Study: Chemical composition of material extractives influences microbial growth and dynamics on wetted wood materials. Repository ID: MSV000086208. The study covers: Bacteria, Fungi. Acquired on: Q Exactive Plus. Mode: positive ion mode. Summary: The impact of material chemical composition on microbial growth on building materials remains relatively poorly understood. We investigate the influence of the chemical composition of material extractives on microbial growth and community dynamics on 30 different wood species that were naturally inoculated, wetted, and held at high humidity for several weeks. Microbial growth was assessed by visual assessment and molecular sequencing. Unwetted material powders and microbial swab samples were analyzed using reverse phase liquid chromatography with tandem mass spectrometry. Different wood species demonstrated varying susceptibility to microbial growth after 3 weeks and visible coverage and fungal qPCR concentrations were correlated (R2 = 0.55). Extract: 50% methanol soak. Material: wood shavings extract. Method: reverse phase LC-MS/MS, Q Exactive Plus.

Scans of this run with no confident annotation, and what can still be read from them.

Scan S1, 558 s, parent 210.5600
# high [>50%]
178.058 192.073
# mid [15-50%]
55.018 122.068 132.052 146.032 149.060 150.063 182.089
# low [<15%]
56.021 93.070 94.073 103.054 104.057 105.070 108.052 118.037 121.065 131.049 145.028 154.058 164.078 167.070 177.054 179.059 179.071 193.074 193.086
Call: Not annotated.

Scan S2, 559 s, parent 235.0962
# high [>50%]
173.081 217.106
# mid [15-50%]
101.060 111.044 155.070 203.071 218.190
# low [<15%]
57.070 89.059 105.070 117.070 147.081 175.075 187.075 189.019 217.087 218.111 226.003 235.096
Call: Precursor loses CH4O to 203.071, C2H4O2 to 175.075. Likely formula C13H14O4 ([M+H]+, ion C13H15O4+).

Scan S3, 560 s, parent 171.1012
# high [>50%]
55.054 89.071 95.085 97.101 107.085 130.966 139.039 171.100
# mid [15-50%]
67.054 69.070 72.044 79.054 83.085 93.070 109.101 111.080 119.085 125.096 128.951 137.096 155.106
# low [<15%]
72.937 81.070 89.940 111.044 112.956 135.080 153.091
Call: Precursor loses CH2O2 to 125.096, C2H4O2 to 111.080, CH2O2 + H2O to 107.085, C2H2O3 to 97.101. Fragments with one fitting formula: 97.101 C7H13+, 95.085 C7H11+, 55.054 C4H7+.

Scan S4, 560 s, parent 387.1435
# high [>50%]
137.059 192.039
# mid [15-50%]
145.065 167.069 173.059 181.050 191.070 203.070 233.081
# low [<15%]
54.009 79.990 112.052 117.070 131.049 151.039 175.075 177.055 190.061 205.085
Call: Composition C21H23O7+; not identified further.

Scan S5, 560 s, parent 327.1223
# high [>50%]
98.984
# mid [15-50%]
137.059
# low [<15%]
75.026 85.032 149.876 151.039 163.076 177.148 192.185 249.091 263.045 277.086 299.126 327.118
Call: Composition C19H19O5+; not identified further. This scan alone may not settle the call. Much of the strong signal is not assigned to this ion.

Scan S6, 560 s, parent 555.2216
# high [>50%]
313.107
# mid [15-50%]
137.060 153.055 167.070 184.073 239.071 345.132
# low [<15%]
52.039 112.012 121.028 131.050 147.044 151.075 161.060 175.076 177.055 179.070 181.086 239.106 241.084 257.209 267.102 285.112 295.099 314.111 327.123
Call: Tentative composition C30H35O10+.

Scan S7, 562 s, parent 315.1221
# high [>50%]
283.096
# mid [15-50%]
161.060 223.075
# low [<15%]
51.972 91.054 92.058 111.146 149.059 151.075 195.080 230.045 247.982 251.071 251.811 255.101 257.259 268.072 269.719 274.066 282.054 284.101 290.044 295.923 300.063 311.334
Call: Precursor loses CH4O to 283.096, C2H4O2 to 255.101. Likely formula C18H18O5 ([M+H]+, ion C18H19O5+). This scan alone may not settle the call.

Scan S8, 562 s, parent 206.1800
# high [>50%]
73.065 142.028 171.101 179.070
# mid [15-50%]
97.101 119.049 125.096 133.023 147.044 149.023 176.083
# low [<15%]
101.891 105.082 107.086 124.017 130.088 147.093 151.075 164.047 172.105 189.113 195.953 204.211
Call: Unknown.

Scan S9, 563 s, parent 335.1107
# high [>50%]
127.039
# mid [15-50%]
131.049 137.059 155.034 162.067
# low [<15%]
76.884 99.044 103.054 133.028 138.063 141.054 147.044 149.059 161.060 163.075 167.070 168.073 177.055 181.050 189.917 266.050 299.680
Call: Fragments with one fitting formula: 99.044 C5H7O2+. Tentative formulas, best first: C17H19O7+ (score 0.24, explains 85%).

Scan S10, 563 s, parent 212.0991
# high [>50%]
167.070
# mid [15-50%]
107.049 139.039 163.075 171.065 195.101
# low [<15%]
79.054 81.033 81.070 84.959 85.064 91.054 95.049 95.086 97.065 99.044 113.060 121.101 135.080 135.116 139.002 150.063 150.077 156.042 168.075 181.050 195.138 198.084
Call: Tentative composition C11H15O4+. What was isolated is the M+1 isotope of that ion.

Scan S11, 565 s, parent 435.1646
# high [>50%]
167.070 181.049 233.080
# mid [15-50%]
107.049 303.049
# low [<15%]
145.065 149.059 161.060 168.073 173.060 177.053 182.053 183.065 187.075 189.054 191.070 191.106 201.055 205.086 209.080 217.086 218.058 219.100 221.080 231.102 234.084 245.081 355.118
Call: Tentatively Ciwujiatone, COc1cc(C(=O)C2COC(c3cc(OC)c(O)c(OC)c3)C2CO)cc(OC)c1O or a related isomer (C22H26O9, [M+H]+).
Candidates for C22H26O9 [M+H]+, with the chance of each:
0.45 Ciwujiatone, COc1cc(C(=O)C2COC(c3cc(OC)c(O)c(OC)c3)C2CO)cc(OC)c1O
0.03 COc1cc(C2OCC3C2COC3(O)c2cc(OC)c(O)c(OC)c2)cc(OC)c1O (in silico)
0.52 none of these

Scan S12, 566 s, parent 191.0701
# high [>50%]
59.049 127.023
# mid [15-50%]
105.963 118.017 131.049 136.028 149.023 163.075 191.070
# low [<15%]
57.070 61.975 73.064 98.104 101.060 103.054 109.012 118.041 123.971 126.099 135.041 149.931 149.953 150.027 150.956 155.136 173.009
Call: Precursor loses CO to 163.075, C3H6 to 149.023, C2H4O2 to 131.049. Likely formula C11H10O3 ([M+H]+, ion C11H11O3+). This scan alone may not settle the call.

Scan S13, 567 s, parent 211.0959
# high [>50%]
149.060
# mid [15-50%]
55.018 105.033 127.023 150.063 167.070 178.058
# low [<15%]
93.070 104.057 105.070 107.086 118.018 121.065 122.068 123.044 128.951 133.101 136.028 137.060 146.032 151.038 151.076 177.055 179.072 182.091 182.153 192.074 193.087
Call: Assigned ions: 167.070 C9H11O3+, 149.060 C9H9O2+, 105.033 C7H5O+. Likely formula C11H14O4 ([M+H]+, ion C11H15O4+).

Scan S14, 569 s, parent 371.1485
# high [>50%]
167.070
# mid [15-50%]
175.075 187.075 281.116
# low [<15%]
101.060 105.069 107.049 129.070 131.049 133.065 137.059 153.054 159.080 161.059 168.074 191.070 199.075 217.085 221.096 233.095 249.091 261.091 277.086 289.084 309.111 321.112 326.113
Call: Tentative composition C21H23O6+.
Candidates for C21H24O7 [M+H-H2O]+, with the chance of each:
0.20 Simulanol, COc1cc(C2Oc3c(OC)cc(C=CCO)cc3C2CO)cc(OC)c1O
0.80 none of these

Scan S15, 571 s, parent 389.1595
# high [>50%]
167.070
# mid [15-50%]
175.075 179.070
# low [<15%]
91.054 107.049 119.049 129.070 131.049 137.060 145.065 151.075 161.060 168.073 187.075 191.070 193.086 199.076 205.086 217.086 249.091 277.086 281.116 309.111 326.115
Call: Likely formula C21H24O7 ([M+H]+, ion C21H25O7+).
Candidates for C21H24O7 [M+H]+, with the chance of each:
0.18 Simulanol, COc1cc(C2Oc3c(OC)cc(C=CCO)cc3C2CO)cc(OC)c1O
0.05 Medioresil, COc1cc(C2OCC3C(c4cc(OC)c(O)c(OC)c4)OCC23)ccc1O
0.77 none of these

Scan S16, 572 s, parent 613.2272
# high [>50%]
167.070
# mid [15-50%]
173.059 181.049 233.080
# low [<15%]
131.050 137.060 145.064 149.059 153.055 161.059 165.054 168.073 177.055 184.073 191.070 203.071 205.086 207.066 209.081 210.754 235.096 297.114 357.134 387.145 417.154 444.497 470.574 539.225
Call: Main product ions: 387.145 C21H23O7+, 233.080 C13H13O4+, 181.049 C9H9O4+, 173.059 C11H9O2+, 167.070 C9H11O3+, 137.060 C8H9O2+. Likely formula C32H36O12 ([M+H]+, ion C32H37O12+). Likely class: Furanoid lignans.

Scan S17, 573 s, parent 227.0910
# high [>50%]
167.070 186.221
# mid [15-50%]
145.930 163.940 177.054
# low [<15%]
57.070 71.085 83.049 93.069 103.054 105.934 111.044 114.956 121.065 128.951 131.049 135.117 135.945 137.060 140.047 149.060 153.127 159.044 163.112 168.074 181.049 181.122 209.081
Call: Precursor loses C2H4O2 to 167.070. Assigned ions: 177.054 C10H9O3+, 167.070 C9H11O3+, 149.060 C9H9O2+, 111.044 C6H7O2+, 71.085 C5H11+, 57.070 C4H9+. Likely formula C11H14O5 ([M+H]+, ion C11H15O5+). Much of the strong signal is not assigned to this ion.

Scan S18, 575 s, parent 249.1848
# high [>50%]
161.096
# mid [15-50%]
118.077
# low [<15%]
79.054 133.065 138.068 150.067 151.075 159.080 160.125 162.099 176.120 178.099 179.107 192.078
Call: Fragments: 179.107 C11H15O2+, 161.096 C11H13O+, 151.075 C9H11O2+, 133.065 C9H9O+. Likely formula C16H24O2 ([M+H]+, ion C16H25O2+).

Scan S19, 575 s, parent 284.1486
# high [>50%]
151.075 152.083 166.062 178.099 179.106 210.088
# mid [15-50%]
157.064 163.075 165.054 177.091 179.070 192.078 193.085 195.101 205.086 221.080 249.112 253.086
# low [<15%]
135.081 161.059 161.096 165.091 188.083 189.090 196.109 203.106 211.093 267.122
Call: Precursor loses NH3 to 267.122, H2O + NH3 to 249.112, C3H9NO2 to 193.085. Likely formula C14H18O5 ([M+NH4]+, ion C14H22NO5+).
